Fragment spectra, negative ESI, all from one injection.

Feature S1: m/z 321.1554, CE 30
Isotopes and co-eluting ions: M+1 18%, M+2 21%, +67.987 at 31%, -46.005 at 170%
(59.014, 100) C2H3O2-
(243.389, 26)
(67.749, 25)
(70.479, 25)
(56.863, 24)
Assignment: Ion formula probably C14H25O8-. A better scan would help confirm this. tR 18.7 min.

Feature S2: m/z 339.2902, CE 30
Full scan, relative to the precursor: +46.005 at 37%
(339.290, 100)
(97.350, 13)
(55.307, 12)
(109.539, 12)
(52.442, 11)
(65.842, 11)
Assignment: Ion formula probably C21H39O3-. A better scan would help confirm this. tR 18.7 min.

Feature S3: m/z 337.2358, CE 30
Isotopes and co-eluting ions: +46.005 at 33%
(255.232, 100) C16H31O2- loss of C2H3NaO2
(59.014, 29) C2H3O2-
(306.780, 28)
(111.983, 22)
(99.994, 21)
Assignment: Ion formula probably C18H34NaO4-. Another ion of the same compound would help confirm this. tR 18.7 min.

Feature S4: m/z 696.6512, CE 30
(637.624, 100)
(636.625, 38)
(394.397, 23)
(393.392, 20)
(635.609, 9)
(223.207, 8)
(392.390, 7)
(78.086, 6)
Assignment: Ion formula probably C43H86NO5-. Much of the strong signal is not assigned to this ion. tR 18.7 min.

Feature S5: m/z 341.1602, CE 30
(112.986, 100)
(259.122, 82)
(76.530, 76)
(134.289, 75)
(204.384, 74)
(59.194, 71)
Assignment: Ion formula probably C17H25O7-. A better scan would help confirm this. Much of the strong signal is not assigned to this ion. The spectrum may be mixed. tR 18.7 min.

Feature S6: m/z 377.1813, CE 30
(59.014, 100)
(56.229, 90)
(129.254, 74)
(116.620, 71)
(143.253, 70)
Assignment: The ion is C17H29O9-. A better scan would help confirm this. Much of the strong signal is not assigned to this ion. The spectrum may be mixed. tR 18.7 min.

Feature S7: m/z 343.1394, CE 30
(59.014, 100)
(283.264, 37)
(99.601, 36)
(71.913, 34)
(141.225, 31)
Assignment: Ion formula probably C16H23O8-. Much of the strong signal is not assigned to this ion. The spectrum may be mixed. tR 18.7 min.

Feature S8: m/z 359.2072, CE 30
(59.014, 100) C2H3O2-
(141.915, 13)
(277.975, 13)
(146.083, 12)
Assignment: Ion formula probably C18H31O7-. The spectrum may be mixed. tR 18.7 min.

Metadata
Sample origin: Caenorhabditis elegans
MS platform: Thermo Orbitrap ID-X Tribrid
Preparation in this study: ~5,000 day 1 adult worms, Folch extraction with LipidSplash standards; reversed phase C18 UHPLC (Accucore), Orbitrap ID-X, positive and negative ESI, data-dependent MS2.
Material: whole worms (day 1 adults)
Time: day 1 adult
Method: negative mode lipidomics, C18
Medium: NGM plates with OP50, 51 mM NaCl
Genotype: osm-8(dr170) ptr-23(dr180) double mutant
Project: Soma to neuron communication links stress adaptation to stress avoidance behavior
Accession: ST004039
